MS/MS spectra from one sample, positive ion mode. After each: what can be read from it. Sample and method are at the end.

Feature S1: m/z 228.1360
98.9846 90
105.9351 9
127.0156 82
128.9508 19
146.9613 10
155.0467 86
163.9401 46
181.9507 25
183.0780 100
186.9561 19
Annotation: Best ion formula, uncertain: C8H23NO4P+. The call may need more than this one scan. Retention 4.2 min.
Structure candidates for C8H19O4P [M+NH4]+, most likely first: butyl diethyl phosphate, CCCCOP(=O)(OCC)OCC: 0.29; other: 0.71
Assigned peaks: 98.9846: H4O4P+ loss of C8H19N; 127.0156: C2H8O4P+ loss of C6H15N; 155.0467: C4H12O4P+ loss of C4H11N; 183.0780: C6H16O4P+ loss of C2H7N

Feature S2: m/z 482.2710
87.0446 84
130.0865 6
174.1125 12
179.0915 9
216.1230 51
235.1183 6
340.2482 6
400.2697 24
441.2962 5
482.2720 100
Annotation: Best ion formula, uncertain: C23H41NNaO8+. Another ion of the same compound would help confirm this. Retention 4.2 min.
Assigned peaks: 87.0446: C4H7O2+; 130.0865: C6H12NO2+; 174.1125: C8H16NO3+; 179.0915: C7H15O5+; 216.1230: C10H18NO4+; 235.1183: C10H19O6+; 340.2482: C19H34NO4+ loss of C4H7NaO4; 400.2697: C21H38NO6+ loss of C2H3NaO2; 482.2720: precursor

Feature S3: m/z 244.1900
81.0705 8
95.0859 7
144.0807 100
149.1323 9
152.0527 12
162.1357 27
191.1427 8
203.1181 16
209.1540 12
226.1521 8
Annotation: Best ion formula, uncertain: C13H26NO3+. A better scan would help confirm this. Much of the strong signal is not assigned to this ion. Retention 4.3 min.

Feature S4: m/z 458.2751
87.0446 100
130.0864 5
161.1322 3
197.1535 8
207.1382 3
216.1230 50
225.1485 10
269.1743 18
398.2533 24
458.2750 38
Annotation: Best ion formula, uncertain: C23H40NO8+. Retention 4.3 min.
Assigned peaks: 87.0446: C4H7O2+; 130.0864: C6H12NO2+; 197.1535: C12H21O2+; 216.1230: C10H18NO4+; 225.1485: C13H21O3+; 269.1743: C15H25O4+ loss of C8H15NO4; 398.2533: C21H36NO6+ loss of C2H4O2; 458.2750: precursor

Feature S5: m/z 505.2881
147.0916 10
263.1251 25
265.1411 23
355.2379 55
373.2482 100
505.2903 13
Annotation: Ranked ion formulas (unconfirmed): C25H42N2NaO7+ (96% of fragment height). Small ions: 147.0916 C9H11N2+. Retention 4.4 min.

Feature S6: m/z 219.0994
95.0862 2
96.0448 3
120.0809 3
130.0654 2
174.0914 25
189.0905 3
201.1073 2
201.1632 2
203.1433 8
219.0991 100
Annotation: Small ions: 96.0448 C5H6NO+, 95.0862 C7H11+. Retention 4.4 min.

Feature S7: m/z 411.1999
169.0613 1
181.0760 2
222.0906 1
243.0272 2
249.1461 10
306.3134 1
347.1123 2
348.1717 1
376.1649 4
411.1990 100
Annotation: Small ions: 169.0613 C7H9N2O3+. Retention 4.4 min.

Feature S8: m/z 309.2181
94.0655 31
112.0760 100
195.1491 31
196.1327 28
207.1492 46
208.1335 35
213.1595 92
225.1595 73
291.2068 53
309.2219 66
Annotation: Ranked ion formulas (unconfirmed): C17H29N2O3+ (82% of fragment height). Top candidate: [M+H]+ of C17H28N2O3. Under C17H29N2O3+: peaks explained: 291.2068 C17H27N2O2+, 225.1595 C12H21N2O2+, 213.1595 C11H21N2O2+, 208.1335 C12H18NO2+, 207.1492 C12H19N2O+, 196.1327 C11H18NO2+, 195.1491 C11H19N2O+, 112.0760 C6H10NO+, 94.0655 C6H8N+. Precursor loses H2O to 291.2068. Retention 4.4 min.

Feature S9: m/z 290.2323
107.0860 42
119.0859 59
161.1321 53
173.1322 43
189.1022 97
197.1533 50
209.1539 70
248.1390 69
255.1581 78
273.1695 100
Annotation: Ion C15H32NO4+, likely [M+NH4]+ of C15H28O4; structure open. A better scan would help confirm this. Retention 4.5 min.
Assigned peaks: 107.0860: C8H11+ loss of C7H21NO4; 119.0859: C9H11+ loss of C6H21NO4; 161.1321: C12H17+ loss of C3H15NO4; 173.1322: C13H17+ loss of C2H15NO4; 197.1533: C12H21O2+ loss of C3H11NO2; 209.1539: C13H21O2+ loss of C2H11NO2

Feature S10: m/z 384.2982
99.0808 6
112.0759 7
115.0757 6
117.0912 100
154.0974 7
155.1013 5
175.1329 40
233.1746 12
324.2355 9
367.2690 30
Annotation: Small ions: 154.0974 C7H12N3O+, 117.0912 C6H13O2+, 115.0757 C6H11O2+, 112.0759 C6H10NO+, 99.0808 C6H11O+. Retention 4.6 min.

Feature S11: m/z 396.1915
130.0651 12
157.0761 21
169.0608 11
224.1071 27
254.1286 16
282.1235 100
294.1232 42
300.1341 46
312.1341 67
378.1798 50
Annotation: Ion C22H26N3O4+, likely [M+H]+ of C22H25N3O4; structure open. Retention 4.7 min.
Assigned peaks: 130.0651: C9H8N+; 157.0761: C10H9N2+; 169.0608: C7H9N2O3+; 224.1071: C15H14NO+ loss of C7H12N2O3; 254.1286: C15H16N3O+ loss of C7H10O3; 282.1235: C16H16N3O2+ loss of C6H10O2; 294.1232: C17H16N3O2+ loss of C5H10O2; 300.1341: C16H18N3O3+ loss of C6H8O; 312.1341: C17H18N3O3+ loss of C5H8O

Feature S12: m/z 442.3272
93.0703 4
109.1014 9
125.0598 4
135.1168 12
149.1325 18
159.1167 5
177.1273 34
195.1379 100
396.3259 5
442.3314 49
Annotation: Small ions: 149.1325 C11H17+, 135.1168 C10H15+, 109.1014 C8H13+. Retention 4.7 min.

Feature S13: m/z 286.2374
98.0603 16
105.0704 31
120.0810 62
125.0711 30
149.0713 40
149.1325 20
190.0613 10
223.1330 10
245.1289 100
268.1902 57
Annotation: Small ions: 98.0603 C5H8NO+. Retention 4.7 min.

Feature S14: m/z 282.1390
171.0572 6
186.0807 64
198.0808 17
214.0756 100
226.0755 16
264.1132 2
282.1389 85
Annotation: Precursor loses C4H8 to 226.0755, C5H8 to 214.0756. Retention 4.7 min.

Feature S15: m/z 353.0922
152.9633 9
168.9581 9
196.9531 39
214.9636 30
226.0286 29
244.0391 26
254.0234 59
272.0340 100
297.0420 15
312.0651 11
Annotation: Likely iron adduct ion: FeC15H23NO5+. Retention 4.7 min.

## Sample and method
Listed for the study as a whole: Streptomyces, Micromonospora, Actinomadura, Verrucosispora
MS platform: Q Exactive
Preparation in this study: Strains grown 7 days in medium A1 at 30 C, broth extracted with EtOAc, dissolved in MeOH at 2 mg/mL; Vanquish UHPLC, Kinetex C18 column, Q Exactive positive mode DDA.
Material: bacterial culture crude extract
Extract: ethyl acetate
Time: 7 days
Strain: PTE-036
Method: Q Exactive, C18, positive mode
Medium: medium A1
Study: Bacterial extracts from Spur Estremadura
